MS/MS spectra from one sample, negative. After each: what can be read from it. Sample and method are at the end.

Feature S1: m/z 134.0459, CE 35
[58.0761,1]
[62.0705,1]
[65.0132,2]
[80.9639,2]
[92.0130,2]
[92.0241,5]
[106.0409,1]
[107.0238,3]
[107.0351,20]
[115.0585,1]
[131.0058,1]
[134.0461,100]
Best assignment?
Precursor loses HCN to 107.0351. Low-mass fragments fit 92.0241 C4H2N3-. No confident formula. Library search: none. tR 246 s.

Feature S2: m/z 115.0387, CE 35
[59.0126,59] (C2H3O2- loss of C3H4O)
[63.9508,5]
[71.0125,10] (C3H3O2- loss of C2H4O)
[71.0490,100] (C4H7O- loss of CO2)
[73.0394,8]
[79.0434,5]
[83.0811,5]
[86.0112,6]
[97.0281,8] (C5H5O2- loss of H2O)
[97.9301,22]
[115.0389,44] (C5H7O3- precursor)
Identity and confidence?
Likely formula C5H8O3 ([M-H]-, ion C5H7O3-). (p = 0.83). tR 254 s.
Possible structures for C5H8O3 [M-H]- (probability): 5-oxopentanoate, O=CCCCC(=O)O: 0.18; Levulinic acid, CC(=O)CCC(=O)O: 0.07; 4-hydroxypent-2-enoic acid, CC(O)C=CC(=O)O: 0.06; 2-Methylacetoacetic acid, CC(=O)C(C)C(=O)O: 0.04; 5-hydroxypent-4-enoic acid, O=C(O)CCC=CO (in silico): 0.03; not listed: 0.62

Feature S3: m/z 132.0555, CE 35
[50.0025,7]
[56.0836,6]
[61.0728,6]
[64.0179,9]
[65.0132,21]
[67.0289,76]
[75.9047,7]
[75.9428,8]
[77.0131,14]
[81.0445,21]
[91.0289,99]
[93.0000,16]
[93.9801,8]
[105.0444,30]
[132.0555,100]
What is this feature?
Precursor loses HCN to 105.0444. Low-mass fragments fit 105.0444 C6H5N2-, 91.0289 C5H3N2-, 64.0179 C4H2N-. No confident formula. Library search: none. tR 255 s.

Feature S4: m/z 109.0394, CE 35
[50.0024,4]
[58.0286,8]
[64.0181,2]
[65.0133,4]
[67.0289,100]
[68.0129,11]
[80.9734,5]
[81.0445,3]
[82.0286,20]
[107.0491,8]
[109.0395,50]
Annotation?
Precursor loses HCN to 82.0286, C2H2O to 67.0289. Low-mass fragments fit 82.0286 C4H4NO-, 68.0129 C3H2NO-, 67.0289 C3H3N2-. No confident formula. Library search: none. tR 256 s.

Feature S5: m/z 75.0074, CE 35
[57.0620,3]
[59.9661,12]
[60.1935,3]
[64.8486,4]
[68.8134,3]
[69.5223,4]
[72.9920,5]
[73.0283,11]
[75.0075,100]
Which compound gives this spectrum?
Reads as inorganic or metal-containing ion. This scan alone may not settle the call. (p = 0.78). tR 257 s.

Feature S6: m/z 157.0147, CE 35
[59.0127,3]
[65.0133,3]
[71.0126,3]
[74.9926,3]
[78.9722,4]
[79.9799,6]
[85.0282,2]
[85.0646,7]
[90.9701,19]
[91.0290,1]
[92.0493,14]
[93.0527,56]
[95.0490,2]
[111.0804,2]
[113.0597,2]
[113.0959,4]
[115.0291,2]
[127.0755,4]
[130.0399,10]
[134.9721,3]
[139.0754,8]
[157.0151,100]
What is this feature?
Low-mass fragments fit 92.0493 C6H6N-, 59.0127 C2H3O2-. No confident formula. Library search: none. The spectrum may be mixed. tR 259 s.

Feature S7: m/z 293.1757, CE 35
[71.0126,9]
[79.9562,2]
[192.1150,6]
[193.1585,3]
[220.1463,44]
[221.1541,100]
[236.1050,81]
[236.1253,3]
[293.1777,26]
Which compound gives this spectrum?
The ion is C17H25O4-. This scan alone may not settle the call. tR 260 s.

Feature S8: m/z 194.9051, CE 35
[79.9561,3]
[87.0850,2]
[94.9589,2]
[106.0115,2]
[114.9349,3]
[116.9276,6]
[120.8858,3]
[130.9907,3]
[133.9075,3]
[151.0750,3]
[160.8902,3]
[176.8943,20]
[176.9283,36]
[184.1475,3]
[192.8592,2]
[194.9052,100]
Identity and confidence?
Reads as inorganic or metal-containing ion. This scan alone may not settle the call. (p = 0.78). tR 266 s.

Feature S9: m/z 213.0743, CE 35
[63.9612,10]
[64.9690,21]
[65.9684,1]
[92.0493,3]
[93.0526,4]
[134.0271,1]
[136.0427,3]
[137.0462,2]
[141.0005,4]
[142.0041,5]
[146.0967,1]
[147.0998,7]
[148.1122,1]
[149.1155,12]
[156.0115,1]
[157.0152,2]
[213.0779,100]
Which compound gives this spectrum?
Low-mass fragments fit 92.0493 C6H6N-. No confident formula. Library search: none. The spectrum may be mixed. tR 267 s.

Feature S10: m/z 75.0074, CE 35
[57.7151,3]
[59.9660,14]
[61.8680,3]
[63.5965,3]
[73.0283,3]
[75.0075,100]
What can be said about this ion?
Reads as inorganic or metal-containing ion. This scan alone may not settle the call. (p = 0.71). tR 269 s.

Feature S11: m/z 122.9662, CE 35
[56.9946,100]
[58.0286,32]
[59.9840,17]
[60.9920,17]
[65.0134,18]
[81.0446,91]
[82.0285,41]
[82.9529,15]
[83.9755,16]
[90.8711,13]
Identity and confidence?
No confident formula. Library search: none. tR 269 s.

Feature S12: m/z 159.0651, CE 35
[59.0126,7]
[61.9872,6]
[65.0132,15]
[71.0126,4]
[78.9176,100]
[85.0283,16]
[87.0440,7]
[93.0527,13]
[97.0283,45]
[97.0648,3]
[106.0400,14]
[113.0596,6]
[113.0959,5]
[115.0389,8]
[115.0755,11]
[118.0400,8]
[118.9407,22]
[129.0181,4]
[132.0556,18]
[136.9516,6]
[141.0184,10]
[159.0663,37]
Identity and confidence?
Low-mass fragments fit 115.0755 C6H11O2-, 115.0389 C5H7O3-, 87.0440 C4H7O2-, 85.0283 C4H5O2-, 59.0126 C2H3O2-. No confident formula. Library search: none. The spectrum may be mixed. tR 272 s.

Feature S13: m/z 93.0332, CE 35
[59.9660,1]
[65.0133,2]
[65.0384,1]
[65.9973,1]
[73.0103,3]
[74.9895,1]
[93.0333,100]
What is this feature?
Precursor loses CO to 65.0384. Low-mass fragments fit 65.0384 C5H5-. No confident formula. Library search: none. tR 274 s.

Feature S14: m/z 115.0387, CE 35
[53.8922,5]
[59.0126,100] (C2H3O2- loss of C3H4O)
[71.0127,10] (C3H3O2- loss of C2H4O)
[71.0490,48] (C4H7O- loss of CO2)
[73.0395,9]
[97.0283,7] (C5H5O2- loss of H2O)
[97.9300,7]
[115.0387,31] (C5H7O3- precursor)
Which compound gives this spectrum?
Likely formula C5H8O3 ([M-H]-, ion C5H7O3-). (p = 0.89). tR 274 s.
Possible structures for C5H8O3 [M-H]- (probability): 5-oxopentanoate, O=CCCCC(=O)O: 0.25; not listed: 0.75

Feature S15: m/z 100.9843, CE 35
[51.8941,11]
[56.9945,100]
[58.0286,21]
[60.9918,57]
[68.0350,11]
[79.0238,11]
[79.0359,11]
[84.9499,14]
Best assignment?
Precursor loses CO2 to 56.9945. No confident formula. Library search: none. tR 277 s.

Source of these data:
Instrument: Q Exactive
Method: HILIC negative mode DDA
Setting: Puget Sound seawater, 8 m depth, summer
Dose: 90 nM
Latitude and longitude as deposited: 48.15 N, 123.01 W
Time: 96 hours
Treatment: 13C7,15N-labelled homarine
Material: marine particulate matter on filter
Title: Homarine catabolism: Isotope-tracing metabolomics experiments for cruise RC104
